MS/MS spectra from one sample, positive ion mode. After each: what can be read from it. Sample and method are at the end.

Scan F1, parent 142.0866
56.0501 46 C3H6N+, 56.9427 258, 58.0656 40 C3H8N+, 69.0702 311 C5H9+, 70.0655 119 C4H8N+, 71.0862 44 C5H11+, 72.0811 238 C4H10N+, 72.9374 211, 79.0545 53 C6H7+, 82.0650 59 C5H8N+, 83.0493 136 C5H7O+, 84.0809 41 C5H10N+, 85.0650 113 C5H9O+, 90.9478 40, 96.0445 147 C5H6NO+, 96.0810 767 C6H10N+, 97.0647 78 C6H9O+, 97.9690 101, 98.0599 48 C5H8NO+, 99.0555 73, 99.0636 75, 100.0758 134 C5H10NO+, 101.9500 69, 111.0444 351 C6H7O2+, 113.1074 442, 113.9640 1000, 114.0918 288 C6H12NO+, 124.0762 120 C7H10NO+, 125.0599 134 C7H9O2+, 131.9748 108, 142.0867 385 C7H12NO2+ (precursor)
Interpretation: Likely formula C7H11NO2 ([M+H]+, ion C7H12NO2+). (p = 0.85). Retention 0.9 min.

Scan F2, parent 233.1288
70.0654 43 C4H8N+, 72.0810 15 C4H10N+, 84.0810 14 C5H10N+, 86.0553 13, 86.0602 46 C4H8NO+, 86.0966 26 C5H12N+, 88.1120 17, 96.0808 18 C6H10N+, 103.8554 11, 108.0802 14 C7H10N+, 111.0556 31 C5H7N2O+, 120.0814 80 C8H10N+, 131.0608 12 C8H7N2+, 136.0390 15 C7H6NO2+, 136.0755 17 C8H10NO+, 145.1340 25, 155.0683 14, 187.0869 15 C11H11N2O+, 188.1075 26 C12H14NO+, 206.1294 220, 215.1176 27 C13H15N2O+, 216.1148 17, 233.1284 1000 C13H17N2O2+ (precursor)
Interpretation: Best ion formula, uncertain: C13H17N2O2+. (p = 0.69). Retention 1.0 min.

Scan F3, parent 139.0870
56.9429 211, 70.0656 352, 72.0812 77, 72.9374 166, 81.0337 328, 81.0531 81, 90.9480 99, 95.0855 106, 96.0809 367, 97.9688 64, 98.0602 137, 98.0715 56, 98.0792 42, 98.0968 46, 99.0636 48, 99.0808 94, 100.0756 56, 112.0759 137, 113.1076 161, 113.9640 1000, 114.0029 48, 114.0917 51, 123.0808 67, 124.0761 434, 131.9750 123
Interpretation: Best ion formula, uncertain: C7H11N2O+. Retention 1.0 min.

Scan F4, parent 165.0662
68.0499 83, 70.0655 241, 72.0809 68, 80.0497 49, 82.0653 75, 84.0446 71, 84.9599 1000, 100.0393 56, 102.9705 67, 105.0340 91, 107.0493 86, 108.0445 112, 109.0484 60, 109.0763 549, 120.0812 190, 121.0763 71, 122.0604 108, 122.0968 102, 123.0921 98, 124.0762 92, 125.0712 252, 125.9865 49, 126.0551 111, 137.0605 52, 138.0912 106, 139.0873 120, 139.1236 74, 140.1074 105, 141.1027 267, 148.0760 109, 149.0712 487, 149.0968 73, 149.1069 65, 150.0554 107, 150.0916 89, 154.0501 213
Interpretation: The ion is C8H9N2O2+. This scan alone may not settle the call. Much of the strong signal is not assigned to this ion. Retention 0.9 min.

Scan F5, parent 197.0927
70.0655 599 C4H8N+, 72.0811 1000 C4H10N+, 74.0967 115, 82.0655 112 C5H8N+, 84.0810 261 C5H10N+, 86.0602 116 C4H8NO+, 86.0966 196, 98.0602 178 C5H8NO+, 101.0346 134 C3H5N2O2+, 111.0808 102 C7H11O+, 112.0760 292 C6H10NO+, 113.0712 162 C5H9N2O+, 115.0869 346 C5H11N2O+, 125.0712 171 C6H9N2O+, 126.0919 143 C7H12NO+, 127.0872 112 C6H11N2O+, 128.9512 191, 129.1025 737, 130.9667 275, 139.0868 167 C7H11N2O+, 140.0714 493 C7H10NO2+, 140.1075 104, 148.9776 241, 152.1070 108, 153.0665 281 C7H9N2O2+, 153.1025 374 C8H13N2O+, 153.1387 151, 154.0867 235 C8H12NO2+, 155.0817 736 C7H11N2O2+, 169.1340 188, 176.9581 104, 180.1029 155, 181.0979 298, 181.1340 328, 182.0806 113, 182.1175 192
Interpretation: The ion is C9H13N2O3+. This scan alone may not settle the call. (p = 0.98). Retention 1.0 min.

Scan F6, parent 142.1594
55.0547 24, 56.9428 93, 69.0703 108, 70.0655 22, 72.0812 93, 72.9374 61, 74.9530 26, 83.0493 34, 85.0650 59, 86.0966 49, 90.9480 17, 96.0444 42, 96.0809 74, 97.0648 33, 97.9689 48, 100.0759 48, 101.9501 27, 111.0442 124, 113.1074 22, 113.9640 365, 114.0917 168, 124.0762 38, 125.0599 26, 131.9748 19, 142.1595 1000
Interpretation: Best ion formula, uncertain: C9H20N+. The call may need more than this one scan. Retention 1.0 min.

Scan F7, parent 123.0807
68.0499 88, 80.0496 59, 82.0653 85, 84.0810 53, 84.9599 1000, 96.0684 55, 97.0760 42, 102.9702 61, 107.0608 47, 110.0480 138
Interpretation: Best ion formula, uncertain: C8H11O+. This scan alone may not settle the call. Much of the strong signal is not assigned to this ion. Retention 0.9 min.

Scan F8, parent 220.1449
70.0655 135 C4H8N+, 84.0811 67 C5H10N+, 120.0811 1000 C8H10N+, 137.1077 70 C8H13N2+, 151.0868 43 C8H11N2O+, 153.1023 41 C8H13N2O+, 166.0865 647, 177.1024 318 C10H13N2O+, 194.1295 68 C10H16N3O+, 195.1272 42, 204.1158 65, 205.0978 59, 205.1343 224
Interpretation: Best ion formula, uncertain: C12H18N3O+. (p = 0.69). Retention 0.9 min.

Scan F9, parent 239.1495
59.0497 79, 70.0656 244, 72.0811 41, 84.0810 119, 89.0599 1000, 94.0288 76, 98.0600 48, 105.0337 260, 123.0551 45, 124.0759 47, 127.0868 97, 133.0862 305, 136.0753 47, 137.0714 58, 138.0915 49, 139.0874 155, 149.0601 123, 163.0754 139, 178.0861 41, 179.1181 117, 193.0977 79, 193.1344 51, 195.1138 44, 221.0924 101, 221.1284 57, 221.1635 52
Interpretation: Low-mass fragments fit 139.0874 C7H11N2O+, 137.0714 C7H9N2O+, 133.0862 C6H13O3+, 127.0868 C6H11N2O+, 94.0288 C5H4NO+, 89.0599 C4H9O2+, 84.0810 C5H10N+, 70.0656 C4H8N+, 59.0497 C3H7O+. Commonly read as 133.0862 (polyethylene glycol unit), 89.0599 (polyethylene glycol unit), 70.0656 (proline immonium), though other structures fit. Retention 1.0 min.

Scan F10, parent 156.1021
55.9349 126, 70.0655 393 C4H8N+, 71.0496 83 C4H7O+, 72.0812 201 C4H10N+, 78.9973 109, 81.0703 110 C6H9+, 83.0494 403 C5H7O+, 84.0809 170 C5H10N+, 85.0651 145 C5H9O+, 86.0967 315 C5H12N+, 97.0077 137, 97.0651 155 C6H9O+, 98.0603 1000 C5H8NO+, 98.0966 362 C6H12N+, 99.0441 146 C5H7O2+, 99.0806 871 C6H11O+, 102.0915 123 C5H12NO+, 106.9922 520, 111.9688 98, 112.0219 81, 112.0759 316 C6H10NO+, 113.0600 218 C6H9O2+, 114.0917 194 C6H12NO+, 116.0708 98 C5H10NO2+, 116.1073 323, 125.0029 310, 125.0711 117, 126.0554 262 C6H8NO2+, 128.9510 390, 135.9458 101, 139.0956 125, 140.0169 661, 140.0706 84 C7H10NO2+, 140.1073 291, 140.1440 94, 141.0553 119
Interpretation: Likely formula C8H13NO2 ([M+H]+, ion C8H14NO2+). (p = 0.82). Retention 1.0 min.

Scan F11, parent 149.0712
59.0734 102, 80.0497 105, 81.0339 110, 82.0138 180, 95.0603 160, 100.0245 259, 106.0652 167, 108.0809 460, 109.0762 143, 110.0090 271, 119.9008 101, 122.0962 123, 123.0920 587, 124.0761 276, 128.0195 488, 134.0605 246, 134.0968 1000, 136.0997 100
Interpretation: The ion is C8H9N2O+. May be an in-source fragment. Much of the strong signal is not assigned to this ion. Retention 0.9 min.

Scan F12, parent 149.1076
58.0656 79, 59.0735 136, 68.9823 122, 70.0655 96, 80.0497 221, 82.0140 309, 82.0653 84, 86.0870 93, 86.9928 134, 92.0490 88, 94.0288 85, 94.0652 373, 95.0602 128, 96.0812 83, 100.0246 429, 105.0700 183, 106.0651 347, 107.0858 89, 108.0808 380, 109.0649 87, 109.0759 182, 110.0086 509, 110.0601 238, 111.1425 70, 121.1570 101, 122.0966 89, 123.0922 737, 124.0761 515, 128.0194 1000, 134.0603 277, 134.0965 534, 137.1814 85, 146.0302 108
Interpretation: The ion is C9H13N2+. This scan alone may not settle the call. Much of the strong signal is not assigned to this ion. Retention 1.0 min.

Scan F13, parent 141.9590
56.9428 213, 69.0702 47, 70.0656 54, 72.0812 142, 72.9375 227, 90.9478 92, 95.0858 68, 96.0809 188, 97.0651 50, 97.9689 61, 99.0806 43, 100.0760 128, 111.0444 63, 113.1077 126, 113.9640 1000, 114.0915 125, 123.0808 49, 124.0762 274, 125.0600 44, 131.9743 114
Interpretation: Likely iron adduct ion: FeC3H4NO2+. (p = 0.97). Retention 1.0 min.

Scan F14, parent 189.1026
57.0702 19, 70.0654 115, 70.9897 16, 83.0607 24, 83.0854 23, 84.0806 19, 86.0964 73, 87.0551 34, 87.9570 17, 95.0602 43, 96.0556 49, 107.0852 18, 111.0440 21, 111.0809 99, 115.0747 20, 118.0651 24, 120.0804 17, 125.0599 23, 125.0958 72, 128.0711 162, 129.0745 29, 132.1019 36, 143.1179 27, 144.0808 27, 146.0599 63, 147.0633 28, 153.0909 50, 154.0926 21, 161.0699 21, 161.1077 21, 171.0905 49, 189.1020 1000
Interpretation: The ion is C11H13N2O+. Retention 0.9 min.

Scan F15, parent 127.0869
55.0548 71 C4H7+, 56.0499 101 C3H6N+, 67.0547 245 C5H7+, 69.0341 64 C4H5O+, 70.0655 147 C4H8N+, 71.0495 125 C4H7O+, 81.0701 139, 82.0139 70, 82.0652 124 C5H8N+, 83.0491 41 C5H7O+, 84.0447 308 C4H6NO+, 84.0810 1000 C5H10N+, 84.9598 679, 85.0482 44, 85.0844 42, 85.9629 50, 86.0970 48, 98.0598 92 C5H8NO+, 98.0965 61, 100.0757 44 C5H10NO+, 109.0651 86, 110.0094 44, 110.0602 363 C6H8NO+, 127.0868 485 C6H11N2O+ (precursor)
Interpretation: Likely formula C6H10N2O ([M+H]+, ion C6H11N2O+). (p = 0.77). Retention 1.0 min.

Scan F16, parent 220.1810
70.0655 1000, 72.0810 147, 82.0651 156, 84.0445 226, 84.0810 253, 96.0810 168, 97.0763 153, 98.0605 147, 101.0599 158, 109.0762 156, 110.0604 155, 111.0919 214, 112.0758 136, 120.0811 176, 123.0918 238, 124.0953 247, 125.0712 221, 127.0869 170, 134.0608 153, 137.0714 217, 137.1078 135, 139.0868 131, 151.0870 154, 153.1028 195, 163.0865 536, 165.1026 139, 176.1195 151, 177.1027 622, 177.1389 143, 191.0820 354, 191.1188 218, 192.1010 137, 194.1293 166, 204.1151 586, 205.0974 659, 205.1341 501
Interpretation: Best ion formula, uncertain: C13H22N3+. This scan alone may not settle the call. Much of the strong signal is not assigned to this ion. Retention 1.0 min.

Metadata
Species: Homo sapiens
Instrument: Q Exactive
Study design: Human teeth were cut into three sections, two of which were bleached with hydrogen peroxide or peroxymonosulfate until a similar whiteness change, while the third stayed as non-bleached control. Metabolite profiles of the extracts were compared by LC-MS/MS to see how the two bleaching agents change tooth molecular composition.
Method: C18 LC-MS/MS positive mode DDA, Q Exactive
Treatment: hydrogen peroxide bleaching
Material: tooth crown (enamel and dentin)
Project: phase 3 300 human teeth samples
Accession: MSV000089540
